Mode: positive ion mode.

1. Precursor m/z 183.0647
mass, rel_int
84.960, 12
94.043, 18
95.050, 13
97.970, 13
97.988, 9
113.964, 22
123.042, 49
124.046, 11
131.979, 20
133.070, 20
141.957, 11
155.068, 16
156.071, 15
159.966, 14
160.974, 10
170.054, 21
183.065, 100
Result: Likely formula C9H10O4 ([M+H]+, ion C9H11O4+). Much of the strong signal is not assigned to this ion. RT 154 s.

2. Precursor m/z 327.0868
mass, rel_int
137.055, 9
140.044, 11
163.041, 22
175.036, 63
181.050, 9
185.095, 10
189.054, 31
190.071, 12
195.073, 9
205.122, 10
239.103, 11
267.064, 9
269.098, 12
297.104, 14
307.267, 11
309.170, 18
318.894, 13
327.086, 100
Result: Tentative composition C18H15O6+. A better scan would help confirm this. Much of the strong signal is not assigned to this ion. RT 155 s.

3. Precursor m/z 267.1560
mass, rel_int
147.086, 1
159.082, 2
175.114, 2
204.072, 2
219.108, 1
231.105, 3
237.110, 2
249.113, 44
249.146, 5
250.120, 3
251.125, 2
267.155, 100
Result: Ion formula C13H24NaO4+; adduct and structure open. RT 156 s.

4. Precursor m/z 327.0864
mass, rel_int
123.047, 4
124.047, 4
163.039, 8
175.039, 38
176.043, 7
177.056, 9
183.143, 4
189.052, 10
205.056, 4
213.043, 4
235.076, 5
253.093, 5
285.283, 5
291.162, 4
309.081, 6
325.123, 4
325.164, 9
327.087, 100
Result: Ion formula C18H15O6+; adduct and structure open. RT 156 s.

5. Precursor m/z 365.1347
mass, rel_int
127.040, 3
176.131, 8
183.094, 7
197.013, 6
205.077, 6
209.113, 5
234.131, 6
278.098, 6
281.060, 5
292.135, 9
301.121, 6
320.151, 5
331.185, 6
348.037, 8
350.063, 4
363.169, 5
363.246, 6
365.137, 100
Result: Tentative composition C20H22NaO5+. This ion alone may not settle the call. RT 157 s.

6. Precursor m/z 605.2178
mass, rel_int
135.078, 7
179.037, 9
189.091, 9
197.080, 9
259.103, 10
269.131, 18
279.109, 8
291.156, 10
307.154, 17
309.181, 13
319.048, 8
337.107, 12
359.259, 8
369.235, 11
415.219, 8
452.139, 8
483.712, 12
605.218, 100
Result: [M+Na]+ of C28H38O13; a weak lead is Lyoniresinol 9'-glucoside, COc1cc(C2c3c(cc(OC)c(O)c3OC)CC(CO)C2COC2OC(CO)C(O)C(O)C2O)cc(OC)c1O or something close to it. A better scan would help confirm this. Confidence 0.52. RT 157 s.
Peaks:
m/z 135.078 C7H12NaO+
m/z 189.091 C12H13O2+
m/z 197.080 C10H13O4+
m/z 259.103 C8H19O9+
m/z 309.181 C19H26NaO2+
m/z 319.048 C8H15O13+
m/z 337.107 C18H18NaO5+
m/z 359.259 C23H35O3+
m/z 605.218 C28H38NaO13+ precursor
Structure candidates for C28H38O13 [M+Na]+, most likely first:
Lyoniresinol 9'-glucoside, COc1cc(C2c3c(cc(OC)c(O)c3OC)CC(CO)C2COC2OC(CO)C(O)C(O)C2O)cc(OC)c1O 0.52
none of these 0.48

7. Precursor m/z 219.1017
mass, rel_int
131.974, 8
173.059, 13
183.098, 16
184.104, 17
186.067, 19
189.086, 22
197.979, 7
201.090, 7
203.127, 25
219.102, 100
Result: Ion formula C13H15O3+; adduct and structure open. A better scan would help confirm this. RT 158 s.

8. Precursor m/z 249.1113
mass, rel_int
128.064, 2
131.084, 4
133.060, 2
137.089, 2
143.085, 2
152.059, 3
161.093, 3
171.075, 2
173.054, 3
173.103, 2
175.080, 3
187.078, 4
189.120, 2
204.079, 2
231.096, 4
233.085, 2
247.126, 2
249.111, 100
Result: Tentative composition C14H17O4+. Possibly formed in the source. RT 159 s.

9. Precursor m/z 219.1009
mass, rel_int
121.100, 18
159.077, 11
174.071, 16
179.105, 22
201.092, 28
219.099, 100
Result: Ion formula C13H15O3+; adduct and structure open. A better scan would help confirm this. RT 159 s.

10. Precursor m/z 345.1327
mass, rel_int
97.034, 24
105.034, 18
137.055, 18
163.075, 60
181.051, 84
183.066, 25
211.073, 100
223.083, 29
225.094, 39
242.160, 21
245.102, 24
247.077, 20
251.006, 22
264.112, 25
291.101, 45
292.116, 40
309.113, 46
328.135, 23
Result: Likely formula C19H20O6 ([M+H]+, ion C19H21O6+). Much of the strong signal is not assigned to this ion. RT 160 s.

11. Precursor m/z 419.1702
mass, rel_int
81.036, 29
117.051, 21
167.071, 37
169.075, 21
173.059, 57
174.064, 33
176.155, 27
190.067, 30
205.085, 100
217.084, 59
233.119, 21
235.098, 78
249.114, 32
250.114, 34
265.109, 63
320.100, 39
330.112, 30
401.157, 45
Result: Tentatively syringaresinol, COc1cc(C2OCC3C(c4cc(OC)c(O)c(OC)c4)OCC23)cc(OC)c1O (C22H26O8, [M+H]+). Confidence 0.61. RT 161 s.
Peaks:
m/z 167.071 C9H11O3+
m/z 173.059 C11H9O2+
m/z 205.085 C12H13O3+
m/z 217.084 C13H13O3+
m/z 235.098 C13H15O4+ (loss of C9H12O4)
m/z 249.114 C14H17O4+ (loss of C8H10O4)
m/z 265.109 C14H17O5+ (loss of C8H10O3)
m/z 401.157 C22H25O7+ (loss of H2O)
Structure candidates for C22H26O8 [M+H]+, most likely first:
syringaresinol, COc1cc(C2OCC3C(c4cc(OC)c(O)c(OC)c4)OCC23)cc(OC)c1O 0.61
none of these 0.39

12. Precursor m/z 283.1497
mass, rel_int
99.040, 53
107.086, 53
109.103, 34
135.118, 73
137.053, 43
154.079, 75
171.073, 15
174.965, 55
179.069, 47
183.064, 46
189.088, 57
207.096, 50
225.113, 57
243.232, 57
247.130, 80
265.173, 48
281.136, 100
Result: Losses from the precursor: 2 H2O to 247.130. Fragments with one fitting formula: 107.086 C8H11+. Formula: undetermined. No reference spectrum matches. RT 163 s.

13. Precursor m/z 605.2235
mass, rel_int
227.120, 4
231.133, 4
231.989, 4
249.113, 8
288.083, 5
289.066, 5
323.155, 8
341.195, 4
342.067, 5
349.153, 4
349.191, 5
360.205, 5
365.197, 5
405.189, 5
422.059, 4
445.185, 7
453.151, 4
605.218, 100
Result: [M+Na]+ of C28H38O13; a weak lead is Lyoniresinol 9'-glucoside, COc1cc(C2c3c(cc(OC)c(O)c3OC)CC(CO)C2COC2OC(CO)C(O)C(O)C2O)cc(OC)c1O or something close to it. A better scan would help confirm this. Confidence 0.51. RT 164 s.
Peaks:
m/z 249.113 C14H17O4+
m/z 365.197 C20H29O6+
m/z 605.218 C28H38NaO13+ precursor
Structure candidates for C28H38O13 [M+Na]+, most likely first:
Lyoniresinol 9'-glucoside, COc1cc(C2c3c(cc(OC)c(O)c3OC)CC(CO)C2COC2OC(CO)C(O)C(O)C2O)cc(OC)c1O 0.51
none of these 0.49

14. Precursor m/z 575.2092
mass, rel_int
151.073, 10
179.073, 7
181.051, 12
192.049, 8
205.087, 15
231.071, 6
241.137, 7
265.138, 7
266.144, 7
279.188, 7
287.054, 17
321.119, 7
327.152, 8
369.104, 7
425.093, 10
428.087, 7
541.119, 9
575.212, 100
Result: Tentative composition C27H36NaO12+. A better scan would help confirm this. RT 164 s.

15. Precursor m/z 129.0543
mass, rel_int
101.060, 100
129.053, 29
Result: Tentative composition C6H9O3+. A better scan would help confirm this. Confidence 0.84. RT 164 s.
Peaks:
m/z 101.060 C5H9O2+ (loss of CO)
Structure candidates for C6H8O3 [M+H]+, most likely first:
Furaneol, CC1=C(O)C(=O)C(C)O1 0.11
3-ethenyl-1,4-dioxan-2-one, C=CC1OCCOC1=O 0.03
5-hydroxy-3,4-dimethyl-3H-furan-2-one, CC1=C(O)OC(=O)C1C 0.03
none of these 0.83

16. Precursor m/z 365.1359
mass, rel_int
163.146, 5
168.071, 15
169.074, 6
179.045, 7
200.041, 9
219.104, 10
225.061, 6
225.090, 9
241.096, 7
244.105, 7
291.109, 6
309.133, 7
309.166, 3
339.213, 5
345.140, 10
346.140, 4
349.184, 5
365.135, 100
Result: Tentative composition C20H22NaO5+. This ion alone may not settle the call. RT 165 s.

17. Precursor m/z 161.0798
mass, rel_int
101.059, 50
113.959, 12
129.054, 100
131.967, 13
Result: Likely formula C7H12O4 ([M+H]+, ion C7H13O4+). Confidence 0.86. RT 165 s.
Peaks:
m/z 101.059 C5H9O2+ (loss of C2H4O2)
m/z 129.054 C6H9O3+ (loss of CH4O)
Structure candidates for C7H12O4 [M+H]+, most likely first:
Dimethyl glutarate, COC(=O)CCCC(=O)OC 0.11
none of these 0.89

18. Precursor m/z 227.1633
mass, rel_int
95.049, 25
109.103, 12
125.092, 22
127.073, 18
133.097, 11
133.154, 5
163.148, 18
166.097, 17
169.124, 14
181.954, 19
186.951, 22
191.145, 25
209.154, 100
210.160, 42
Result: Likely formula C13H22O3 ([M+H]+, ion C13H23O3+). Confidence 0.72. RT 165 s.
Peaks:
m/z 95.049 C6H7O+ (loss of C7H16O2)
m/z 163.148 C12H19+ (loss of CH2O2 + H2O)
m/z 209.154 C13H21O2+ (loss of H2O)

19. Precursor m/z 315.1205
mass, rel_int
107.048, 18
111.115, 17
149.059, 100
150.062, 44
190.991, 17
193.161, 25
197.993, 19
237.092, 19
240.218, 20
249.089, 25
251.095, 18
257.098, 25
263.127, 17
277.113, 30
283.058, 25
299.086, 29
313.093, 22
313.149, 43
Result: Tentative composition C18H19O5+. A better scan would help confirm this. Much of the strong signal is not assigned to this ion. RT 165 s.

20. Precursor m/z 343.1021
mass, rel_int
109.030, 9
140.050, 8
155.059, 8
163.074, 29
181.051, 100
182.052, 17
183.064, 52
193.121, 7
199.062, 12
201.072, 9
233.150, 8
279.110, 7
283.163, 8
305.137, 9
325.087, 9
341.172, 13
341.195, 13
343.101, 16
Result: Tentative composition C15H19O9+. Confidence 0.58. RT 165 s.
Peaks:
m/z 163.074 C10H11O2+ (loss of C5H8O7)
m/z 181.051 C9H9O4+ (loss of C6H10O5)
m/z 183.064 C9H11O4+ (loss of C6H8O5)
m/z 193.121 C12H17O2+ (loss of C3H2O7)
m/z 343.101 C15H19O9+ precursor

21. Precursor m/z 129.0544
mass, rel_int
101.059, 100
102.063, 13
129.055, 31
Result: Tentative composition C6H9O3+. Confidence 0.67. RT 167 s.
Peaks:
m/z 101.059 C5H9O2+ (loss of CO)
m/z 129.055 C6H9O3+ precursor
Structure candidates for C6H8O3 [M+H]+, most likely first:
4-methoxy-2-methyl-2H-furan-5-one, COC1=CC(C)OC1=O 0.07
5,6-dimethyl-1,4-dioxin-2-one, CC1=C(C)OC(=O)CO1 0.05
none of these 0.88

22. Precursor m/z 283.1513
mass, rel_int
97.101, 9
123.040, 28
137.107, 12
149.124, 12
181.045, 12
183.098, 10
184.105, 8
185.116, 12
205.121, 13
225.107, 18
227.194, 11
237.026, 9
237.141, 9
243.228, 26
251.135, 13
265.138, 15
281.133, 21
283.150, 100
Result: Fragments with one fitting formula: 137.107 C8H13N2+, 97.101 C7H13+. Formula: undetermined. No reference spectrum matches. RT 168 s.

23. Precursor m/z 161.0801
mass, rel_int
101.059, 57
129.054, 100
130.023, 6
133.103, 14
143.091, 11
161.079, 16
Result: Likely formula C7H12O4 ([M+H]+, ion C7H13O4+). Confidence 0.90. RT 168 s.
Peaks:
m/z 101.059 C5H9O2+ (loss of C2H4O2)
m/z 129.054 C6H9O3+ (loss of CH4O)
m/z 161.079 C7H13O4+ precursor
Structure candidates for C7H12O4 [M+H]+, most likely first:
Dimethyl glutarate, COC(=O)CCCC(=O)OC 0.29
5,6-dimethoxyoxan-3-one, COC1CC(=O)COC1OC 0.09
3-methoxy-2,6-dioxabicyclo[3.2.1]octan-8-ol, COC1CC2OCC(O1)C2O 0.04
none of these 0.58

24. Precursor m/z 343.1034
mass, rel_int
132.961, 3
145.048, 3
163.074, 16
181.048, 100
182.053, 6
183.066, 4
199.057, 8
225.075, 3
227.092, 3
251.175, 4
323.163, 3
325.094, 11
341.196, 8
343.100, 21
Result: Likely formula C15H18O9 ([M+H]+, ion C15H19O9+). A better scan would help confirm this. Confidence 0.76. RT 169 s.
Peaks:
m/z 163.074 C10H11O2+ (loss of C5H8O7)
m/z 181.048 C9H9O4+ (loss of C6H10O5)
m/z 343.100 C15H19O9+ precursor

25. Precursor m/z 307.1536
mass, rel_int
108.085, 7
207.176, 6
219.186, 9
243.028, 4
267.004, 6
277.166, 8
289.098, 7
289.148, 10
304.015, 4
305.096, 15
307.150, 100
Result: Tentative composition C15H24NaO5+. A better scan would help confirm this. RT 169 s.

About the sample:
MS platform: maXis
Run type: blank
Title: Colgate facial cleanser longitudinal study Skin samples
